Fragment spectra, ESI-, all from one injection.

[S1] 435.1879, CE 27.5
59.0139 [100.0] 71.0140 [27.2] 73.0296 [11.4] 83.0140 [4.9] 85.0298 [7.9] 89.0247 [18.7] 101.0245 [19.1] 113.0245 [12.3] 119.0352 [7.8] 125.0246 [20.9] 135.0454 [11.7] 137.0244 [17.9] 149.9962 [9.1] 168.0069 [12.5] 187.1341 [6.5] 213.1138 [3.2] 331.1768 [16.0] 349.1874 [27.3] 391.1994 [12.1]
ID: Losses from the precursor: CO2 to 391.1994, C3H2O3 to 349.1874. Formula candidates: C19H31O11-, score 0.81. Under C19H31O11-: fragments: 391.1994 C18H31O9-, 349.1874 C16H29O8-, 331.1768 C16H27O7-, 187.1341 C10H19O3-, 137.0244 C7H5O3-, 135.0454 C8H7O2-, 125.0246 C6H5O3-, 119.0352 C4H7O4-, 113.0245 C5H5O3-, 101.0245 C4H5O3-, 89.0247 C3H5O3-, 85.0298 C4H5O2-, 83.0140 C4H3O2-, 73.0296 C3H5O2-, 71.0140 C3H3O2-, 59.0139 C2H3O2-.

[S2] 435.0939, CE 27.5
59.0139 [14.1](C2H3O2-) 65.0033 [24.0](C4HO-) 83.0140 [13.8](C4H3O2-) 107.0140 [35.8] 123.0451 [15.0](C7H7O2-) 124.0167 [5.8] 125.0244 [22.4](C6H5O3-) 131.0719 [4.4](C6H11O3-) 133.0296 [7.3](C8H5O2-) 135.0450 [4.5](C8H7O2-) 150.0325 [28.7](C8H6O3-•) 151.0039 [100.0] 151.0401 [27.3](C8H7O3-) 152.0117 [22.5](C7H4O4-•) 175.0405 [6.2](C10H7O3-) 178.9988 [13.6] 199.0405 [5.1](C12H7O3-) 217.0513 [3.2] 273.1130 [3.9] 285.0410 [52.2](C15H9O6-) 303.0518 [11.7](C15H11O7-) 435.0934 [12.5](precursor)
ID: [M-H]- of C20H20O11; a weak lead is Taxifolin 3-arabinoside, O=C1c2c(O)cc(O)cc2OC(c2ccc(O)c(O)c2)C1OC1OC(CO)C(O)C1O or something close to it. Likely class: Flavonoids.
Possible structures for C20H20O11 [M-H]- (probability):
  taxifolin 3-O-xylopyranoside, O=C1c2c(O)cc(O)cc2OC(c2ccc(O)c(O)c2)C1OC1OCC(O)C(O)C1O, p=0.13
  Taxifolin 3-arabinoside, O=C1c2c(O)cc(O)cc2OC(c2ccc(O)c(O)c2)C1OC1OC(CO)C(O)C1O, p=0.10
  none of these, p=0.77

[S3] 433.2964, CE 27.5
59.0139 [100.0](C2H3O2-) 78.9593 [4.2] 152.9961 [4.8]
ID: Tentative composition C26H41O5-.

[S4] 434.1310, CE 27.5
61.9884 [100.0] 209.0822 [9.8](C11H13O4-)
ID: Tentative composition C17H24NO12-.

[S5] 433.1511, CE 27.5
59.0139 [28.6](C2H3O2-) 123.0452 [8.7](C7H7O2-) 149.0247 [6.5](C8H5O3-) 150.0323 [14.8](C8H6O3-•) 162.0318 [3.4] 163.0402 [15.5](C9H7O3-) 164.0481 [32.3](C9H8O3-•) 271.0973 [7.7](C16H15O4-) 283.0966 [3.7] 285.1130 [30.4](C17H17O4-) 297.1142 [7.4](C18H17O4-) 313.1086 [100.0](C18H17O5-) 313.1452 [3.2] 325.1058 [11.8] 343.1187 [19.8](C19H19O6- (loss of C3H6O3)) 433.1513 [6.4](precursor)
ID: Tentative composition C22H25O9-.
Possible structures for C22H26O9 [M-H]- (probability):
  Cc1ccc(CCC(=O)c2c(O)cc(O)c(C3OC(CO)C(O)C(O)C3O)c2O)cc1, p=0.14
  none of these, p=0.86

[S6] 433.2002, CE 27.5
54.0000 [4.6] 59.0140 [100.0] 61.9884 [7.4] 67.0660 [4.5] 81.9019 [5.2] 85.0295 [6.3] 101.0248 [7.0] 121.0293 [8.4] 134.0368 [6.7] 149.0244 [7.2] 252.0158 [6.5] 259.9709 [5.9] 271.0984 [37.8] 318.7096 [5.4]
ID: Low-mass fragments fit 101.0248 C4H5O3-, 85.0295 C4H5O2-, 59.0140 C2H3O2-.

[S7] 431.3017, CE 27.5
59.0138 [100.0](C2H3O2-)
ID: Tentative composition C23H43O7-.

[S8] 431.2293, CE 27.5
57.0346 [5.1](C3H5O-) 59.0139 [18.5](C2H3O2-) 85.0296 [3.7] 87.0452 [60.8](C4H7O2-) 99.0453 [4.7](C5H7O2-) 125.0244 [6.9](C6H5O3-) 125.0612 [3.7] 161.0244 [10.2](C9H5O3-) 165.0922 [25.5](C10H13O2-) 175.0400 [4.3](C10H7O3-) 176.0490 [7.4] 187.0402 [3.6] 207.1756 [4.6](C14H23O-) 209.0824 [76.1](C11H13O4-) 211.0412 [4.2](C13H7O3-) 227.0355 [78.5](C13H7O4-) 229.0506 [11.0](C13H9O4-) 255.0303 [100.0] 256.0376 [9.6] 257.0456 [6.0] 269.1762 [76.9](C15H25O4-) 284.0331 [71.1] 285.0408 [70.1] 357.1356 [10.6] 371.1348 [6.9]
ID: Tentative composition C21H35O9-.

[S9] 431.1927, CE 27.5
59.0139 [100.0](C2H3O2-) 71.0139 [42.0](C3H3O2-) 83.0141 [4.9](C4H3O2-) 83.0507 [4.4](C5H7O-) 85.0298 [6.8](C4H5O2-) 89.0244 [54.0](C3H5O3-) 96.9603 [6.3] 97.0298 [5.2](C5H5O2-) 101.0245 [25.1](C4H5O3-) 108.0215 [4.6] 113.0249 [10.5](C5H5O3-) 115.9206 [5.3] 117.0561 [5.7](C5H9O3-) 119.0349 [16.5](C4H7O4-) 123.0083 [5.0] 124.0167 [29.5](C6H4O3-•) 125.0245 [65.0](C6H5O3-) 149.9962 [32.5] 153.0550 [5.1](C8H9O3-) 161.0451 [4.6](C6H9O5-) 168.0067 [62.9](C7H4O5-•) 175.0273 [10.1] 176.0322 [4.6] 179.0561 [44.9](C6H11O6-) 179.2247 [4.6] 202.8209 [7.0] 268.0618 [5.0] 269.0648 [25.8] 299.0856 [4.4] 299.1209 [5.4] 397.9884 [4.9] 431.1912 [28.9](precursor)
ID: C20H31O10-; most likely C19H30O8 as [M+HCOO]-. No structure assigned.

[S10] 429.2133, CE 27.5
59.0139 [100.0](C2H3O2-) 71.0139 [12.9](C3H3O2-) 73.0296 [7.3](C3H5O2-) 85.0297 [6.8](C4H5O2-) 89.0246 [7.3](C3H5O3-) 96.9601 [6.8] 101.0245 [8.6](C4H5O3-) 113.0244 [6.3](C5H5O3-)
ID: C21H33O9-; most likely C21H34O9 as [M-H]-. No structure assigned.

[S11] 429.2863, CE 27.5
59.0139 [100.0](C2H3O2-) 295.2278 [16.1](C18H31O3-)
ID: Tentative composition C23H41O7-.

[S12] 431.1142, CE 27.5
59.0140 [4.6](C2H3O2-) 93.0344 [11.2](C6H5O-) 134.0374 [16.6](C8H6O2-•) 145.0298 [20.9](C9H5O2-) 149.0609 [25.2](C9H9O2-) 167.0502 [5.4](C12H7O-) 255.0294 [5.4] 281.0459 [100.0](C16H9O5-) 293.0460 [15.8](C17H9O5-) 295.0600 [4.9] 322.0495 [4.7] 337.0719 [15.0](C19H13O6- (loss of C6H6O)) 431.1130 [20.5](precursor)
ID: Tentative composition C25H19O7-.

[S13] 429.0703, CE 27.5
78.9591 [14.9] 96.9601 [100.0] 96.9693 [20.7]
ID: Likely inorganic or metal-containing ion.

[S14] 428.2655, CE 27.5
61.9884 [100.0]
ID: Tentative composition C22H38NO7-.

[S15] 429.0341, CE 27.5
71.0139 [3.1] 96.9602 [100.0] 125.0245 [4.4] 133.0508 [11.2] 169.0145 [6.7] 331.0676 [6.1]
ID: Formula candidates: C13H17O14S-, score 0.20.

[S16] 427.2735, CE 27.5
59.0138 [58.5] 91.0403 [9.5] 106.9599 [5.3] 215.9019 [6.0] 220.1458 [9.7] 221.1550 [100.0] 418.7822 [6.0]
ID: Low-mass fragments fit 91.0403 C3H7O3-, 59.0138 C2H3O2-.

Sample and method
Source given for the study: Cercis glabra
Mass spectrometer: Q Exactive
Study: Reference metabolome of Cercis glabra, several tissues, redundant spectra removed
